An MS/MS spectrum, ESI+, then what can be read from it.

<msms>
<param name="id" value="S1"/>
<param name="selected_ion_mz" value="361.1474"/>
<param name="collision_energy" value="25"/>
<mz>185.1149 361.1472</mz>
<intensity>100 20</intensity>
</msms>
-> C14H26NaO9+; most likely C14H26O9 as [M+Na]+. No structure assigned.
Peak assignments: 185.1149: C8H18NaO3+ (loss of C6H8O6); 361.1472: C14H26NaO9+ precursor
Candidates for C14H26O9 [M+Na]+, with the chance of each: CCCCOCCOCCOC1OC(C(=O)O)C(O)C(O)C1O (in silico), p=19%; not listed, p=81%

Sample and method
Species named by the depositors: Homo sapiens
Dataset: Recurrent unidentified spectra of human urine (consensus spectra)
